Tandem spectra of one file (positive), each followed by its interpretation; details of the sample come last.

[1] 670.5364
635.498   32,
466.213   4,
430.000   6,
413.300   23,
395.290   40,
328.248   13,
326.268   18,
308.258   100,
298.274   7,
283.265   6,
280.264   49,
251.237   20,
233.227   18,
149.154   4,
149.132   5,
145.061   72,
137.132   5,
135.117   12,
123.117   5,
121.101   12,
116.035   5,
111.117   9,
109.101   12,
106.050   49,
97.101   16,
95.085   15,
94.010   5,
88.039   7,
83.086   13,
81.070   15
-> C37H72N3O7+; most likely C37H68N2O7 as [M+NH4]+. No structure assigned. Class: Carboxylic acids and derivatives. Estimated probability 0.92. Retention time: 684 s.
Possible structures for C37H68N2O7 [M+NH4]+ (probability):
0.25 CC(C)CCCCCCCC=CCCC(=O)OC(CCCCCCCCCCCC(C)C)CC(=O)NCC(=O)NC(CO)C(=O)O
0.17 CCCCCC=CCCCCCCCC(=O)OC(CCCCCCCC)CCCCCCCC(=O)NCC(=O)NC(CO)C(=O)O
0.58 not listed
Peak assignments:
635.498: C37H67N2O6+ loss of H2O + NH3
413.300: C22H41N2O5+
395.290: C22H39N2O4+
328.248: C18H34NO4+
326.268: C19H36NO3+
308.258: C19H34NO2+
298.274: C18H36NO2+
280.264: C18H34NO+
251.237: C17H31O+
233.227: C17H29+
149.132: C11H17+
145.061: C5H9N2O3+
137.132: C10H17+
135.117: C10H15+
123.117: C9H15+
121.101: C9H13+
116.035: C4H6NO3+
111.117: C8H15+
109.101: C8H13+
106.050: C3H8NO3+
97.101: C7H13+
95.085: C7H11+
88.039: C3H6NO2+
83.086: C6H11+
81.070: C6H9+

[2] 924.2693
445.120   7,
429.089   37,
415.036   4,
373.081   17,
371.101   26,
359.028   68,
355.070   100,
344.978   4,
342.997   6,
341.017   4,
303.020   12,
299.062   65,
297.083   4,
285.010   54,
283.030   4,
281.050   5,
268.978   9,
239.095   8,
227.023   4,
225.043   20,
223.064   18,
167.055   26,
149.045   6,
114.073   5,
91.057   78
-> Likely siloxane background ion. Estimated probability 0.95. Retention time: 688 s.

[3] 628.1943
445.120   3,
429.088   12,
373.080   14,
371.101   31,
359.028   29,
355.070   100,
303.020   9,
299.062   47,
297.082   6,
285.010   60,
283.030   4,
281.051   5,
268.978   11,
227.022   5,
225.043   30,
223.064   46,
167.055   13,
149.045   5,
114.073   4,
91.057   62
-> Likely siloxane background ion. Estimated probability 0.95. Retention time: 691 s.

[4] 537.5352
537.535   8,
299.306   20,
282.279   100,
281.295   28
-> Likely N-[2-(hexadecanoylamino)ethyl]hexadecanamide, CCCCCCCCCCCCCCCC(=O)NCCNC(=O)CCCCCCCCCCCCCCC or a close isomer (C34H68N2O2, [M+H]+). Class: Fatty Acyls. Estimated probability 0.73. Retention time: 690 s.
Possible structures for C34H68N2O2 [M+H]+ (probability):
0.73 N-[2-(hexadecanoylamino)ethyl]hexadecanamide, CCCCCCCCCCCCCCCC(=O)NCCNC(=O)CCCCCCCCCCCCCCC
0.04 2-hexyl-N-[2-(2-hexyldecanoylamino)ethyl]decanamide, CCCCCCCCC(CCCCCC)C(=O)NCCNC(=O)C(CCCCCC)CCCCCCCC
0.23 not listed
Peak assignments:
537.535: C34H69N2O2+ (precursor)
299.306: C18H39N2O+
282.279: C18H36NO+
281.295: C18H37N2+

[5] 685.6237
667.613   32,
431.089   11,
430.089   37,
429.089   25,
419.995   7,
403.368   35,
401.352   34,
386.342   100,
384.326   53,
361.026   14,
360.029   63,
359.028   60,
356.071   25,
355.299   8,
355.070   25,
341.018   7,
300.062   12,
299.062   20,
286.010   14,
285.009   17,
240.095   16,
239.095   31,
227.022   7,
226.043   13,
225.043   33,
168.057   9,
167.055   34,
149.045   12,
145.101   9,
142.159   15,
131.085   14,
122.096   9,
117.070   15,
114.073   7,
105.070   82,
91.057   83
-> Tentative composition C44H81N2O3+. A better scan would help confirm this. Retention time: 692 s.

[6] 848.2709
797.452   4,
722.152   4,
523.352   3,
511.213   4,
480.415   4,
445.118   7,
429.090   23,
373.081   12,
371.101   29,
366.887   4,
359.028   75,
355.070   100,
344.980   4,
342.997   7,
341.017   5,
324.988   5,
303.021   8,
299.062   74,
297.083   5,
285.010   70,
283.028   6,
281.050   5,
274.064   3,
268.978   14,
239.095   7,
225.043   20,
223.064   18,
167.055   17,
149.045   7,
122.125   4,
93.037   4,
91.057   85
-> Likely siloxane background ion. Estimated probability 0.95. Retention time: 687 s.

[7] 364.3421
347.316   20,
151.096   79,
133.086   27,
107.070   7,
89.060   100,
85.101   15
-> [M+NH4]+ of C20H42O4; a weak lead is 2-[2-(2-tetradecoxyethoxy)ethoxy]ethanol, CCCCCCCCCCCCCCOCCOCCOCCO or something close to it. Class: Organooxygen compounds. Estimated probability 0.61. Retention time: 683 s.
Possible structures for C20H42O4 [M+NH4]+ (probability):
0.61 2-[2-(2-tetradecoxyethoxy)ethoxy]ethanol, CCCCCCCCCCCCCCOCCOCCOCCO
0.39 not listed
Peak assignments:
347.316: C20H43O4+ loss of NH3
151.096: C6H15O4+
107.070: C4H11O3+
85.101: C6H13+

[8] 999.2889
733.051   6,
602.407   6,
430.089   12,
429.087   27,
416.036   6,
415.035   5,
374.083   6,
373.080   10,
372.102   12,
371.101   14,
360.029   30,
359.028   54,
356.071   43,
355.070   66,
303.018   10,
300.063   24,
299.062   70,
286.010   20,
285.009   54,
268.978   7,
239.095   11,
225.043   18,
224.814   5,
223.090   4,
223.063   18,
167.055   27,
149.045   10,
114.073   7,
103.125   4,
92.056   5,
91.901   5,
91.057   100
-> Likely siloxane background ion. Estimated probability 0.95. Retention time: 687 s.

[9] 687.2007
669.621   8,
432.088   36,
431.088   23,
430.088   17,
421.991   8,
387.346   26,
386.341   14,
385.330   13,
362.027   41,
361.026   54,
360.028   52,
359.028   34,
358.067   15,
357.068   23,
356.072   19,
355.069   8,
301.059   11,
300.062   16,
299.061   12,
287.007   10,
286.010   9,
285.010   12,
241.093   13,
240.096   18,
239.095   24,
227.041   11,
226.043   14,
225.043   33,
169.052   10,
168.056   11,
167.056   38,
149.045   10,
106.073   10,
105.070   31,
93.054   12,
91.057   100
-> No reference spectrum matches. No formula scored well. Small ions: 105.070 C8H9+, 93.054 C3H9O3+. Retention time: 692 s.

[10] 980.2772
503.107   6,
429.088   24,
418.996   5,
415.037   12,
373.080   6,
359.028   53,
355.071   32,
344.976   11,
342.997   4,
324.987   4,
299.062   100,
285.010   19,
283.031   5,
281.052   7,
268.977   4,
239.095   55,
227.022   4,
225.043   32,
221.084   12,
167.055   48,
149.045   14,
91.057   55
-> Likely siloxane background ion. Estimated probability 0.95. Retention time: 695 s.

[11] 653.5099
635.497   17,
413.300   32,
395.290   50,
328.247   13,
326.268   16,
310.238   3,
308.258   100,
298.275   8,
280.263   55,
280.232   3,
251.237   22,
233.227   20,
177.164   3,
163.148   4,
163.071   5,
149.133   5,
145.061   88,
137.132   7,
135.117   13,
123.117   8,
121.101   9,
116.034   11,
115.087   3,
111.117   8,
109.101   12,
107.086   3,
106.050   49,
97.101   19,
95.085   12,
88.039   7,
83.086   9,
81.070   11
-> [M+H]+ of C37H68N2O7; a weak lead is CCCCCC=CCCCCCCCC(=O)OC(CCCCCCCC)CCCCCCCC(=O)NCC(=O)NC(CO)C(=O)O or something close to it. Class: Carboxylic acids and derivatives. Estimated probability 0.53. Retention time: 684 s.
Possible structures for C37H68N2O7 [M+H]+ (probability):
0.30 CC(C)CCCCCCCC=CCCC(=O)OC(CCCCCCCCCCCC(C)C)CC(=O)NCC(=O)NC(CO)C(=O)O
0.08 CCCCCC=CCCCCCCCC(=O)OC(CCCCCCCC)CCCCCCCC(=O)NCC(=O)NC(CO)C(=O)O
0.62 not listed
Peak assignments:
635.497: C37H67N2O6+ loss of H2O
413.300: C22H41N2O5+
395.290: C22H39N2O4+
328.247: C18H34NO4+
326.268: C19H36NO3+
308.258: C19H34NO2+
298.275: C18H36NO2+
280.263: C18H34NO+
251.237: C17H31O+
233.227: C17H29+
163.148: C12H19+
163.071: C5H11N2O4+
149.133: C11H17+
145.061: C5H9N2O3+
137.132: C10H17+
135.117: C10H15+
123.117: C9H15+
121.101: C9H13+
116.034: C4H6NO3+
111.117: C8H15+
109.101: C8H13+
106.050: C3H8NO3+
97.101: C7H13+
95.085: C7H11+
88.039: C3H6NO2+
83.086: C6H11+
81.070: C6H9+

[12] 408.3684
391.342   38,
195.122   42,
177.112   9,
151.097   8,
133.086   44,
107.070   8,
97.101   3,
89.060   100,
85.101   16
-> [M+NH4]+ of C22H46O5; a weak lead is 2-[2-[2-(2-tetradecoxyethoxy)ethoxy]ethoxy]ethanol, CCCCCCCCCCCCCCOCCOCCOCCOCCO or something close to it. Class: Organooxygen compounds. Estimated probability 0.69. Retention time: 682 s.
Possible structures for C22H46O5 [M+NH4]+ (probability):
0.69 2-[2-[2-(2-tetradecoxyethoxy)ethoxy]ethoxy]ethanol, CCCCCCCCCCCCCCOCCOCCOCCOCCO
0.31 not listed
Peak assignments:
391.342: C22H47O5+ loss of NH3
195.122: C8H19O5+
151.097: C6H15O4+
107.070: C4H11O3+
85.101: C6H13+

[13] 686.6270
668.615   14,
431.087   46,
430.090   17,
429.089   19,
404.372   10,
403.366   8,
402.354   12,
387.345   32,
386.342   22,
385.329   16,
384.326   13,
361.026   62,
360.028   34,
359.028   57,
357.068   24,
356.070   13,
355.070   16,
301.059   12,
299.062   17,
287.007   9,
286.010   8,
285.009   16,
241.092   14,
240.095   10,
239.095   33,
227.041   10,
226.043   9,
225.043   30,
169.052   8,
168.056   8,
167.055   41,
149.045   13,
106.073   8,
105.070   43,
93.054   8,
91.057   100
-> Tentative composition C44H81N2O3+. What was isolated is the M+1 isotope of that ion. Retention time: 693 s.

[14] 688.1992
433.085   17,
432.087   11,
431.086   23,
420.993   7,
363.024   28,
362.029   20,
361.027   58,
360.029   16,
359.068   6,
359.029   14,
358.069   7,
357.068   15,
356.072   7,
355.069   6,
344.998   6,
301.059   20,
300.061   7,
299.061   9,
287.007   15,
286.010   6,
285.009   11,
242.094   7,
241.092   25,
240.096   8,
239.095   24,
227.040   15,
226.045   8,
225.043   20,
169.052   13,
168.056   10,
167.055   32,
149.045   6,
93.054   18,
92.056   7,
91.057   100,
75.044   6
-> Likely siloxane background ion. A better scan would help confirm this. Estimated probability 0.93. Retention time: 694 s.

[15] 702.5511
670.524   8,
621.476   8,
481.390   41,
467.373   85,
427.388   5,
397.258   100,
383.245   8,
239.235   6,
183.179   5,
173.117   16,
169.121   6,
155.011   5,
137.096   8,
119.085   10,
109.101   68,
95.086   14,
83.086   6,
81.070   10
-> C39H76NO9+; most likely C39H72O9 as [M+NH4]+. No structure assigned. Estimated probability 0.92. Retention time: 685 s.
Peak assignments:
670.524: C38H72NO8+ loss of CH4O
481.390: C29H53O5+
467.373: C28H51O5+
173.117: C9H17O3+
169.121: C10H17O2+
137.096: C9H13O+
119.085: C9H11+
109.101: C8H13+
95.086: C7H11+
83.086: C6H11+
81.070: C6H9+

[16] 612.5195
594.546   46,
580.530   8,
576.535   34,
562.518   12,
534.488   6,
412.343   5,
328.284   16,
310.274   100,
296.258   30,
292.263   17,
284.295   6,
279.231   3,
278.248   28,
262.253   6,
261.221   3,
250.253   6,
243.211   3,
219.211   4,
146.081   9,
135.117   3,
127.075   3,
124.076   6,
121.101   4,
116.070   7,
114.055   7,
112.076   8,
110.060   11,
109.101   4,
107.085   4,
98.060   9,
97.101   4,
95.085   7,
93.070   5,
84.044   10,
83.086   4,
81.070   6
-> C36H70NO6+; most likely C36H69NO6 as [M+H]+. No structure assigned. Estimated probability 0.78. Retention time: 685 s.
Peak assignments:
534.488: C34H64NO3+ loss of C2H6O3
412.343: C24H46NO4+
328.284: C19H38NO3+
310.274: C19H36NO2+
296.258: C18H34NO2+
292.263: C19H34NO+
284.295: C18H38NO+
278.248: C18H32NO+
262.253: C18H32N+
250.253: C17H32N+
146.081: C6H12NO3+
124.076: C7H10NO+
121.101: C9H13+
116.070: C5H10NO2+
114.055: C5H8NO2+
112.076: C6H10NO+
110.060: C6H8NO+
107.085: C8H11+
98.060: C5H8NO+
97.101: C7H13+
95.085: C7H11+
93.070: C7H9+
84.044: C4H6NO+
83.086: C6H11+
81.070: C6H9+

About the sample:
MS platform: Q Exactive
Run type: blank
Method: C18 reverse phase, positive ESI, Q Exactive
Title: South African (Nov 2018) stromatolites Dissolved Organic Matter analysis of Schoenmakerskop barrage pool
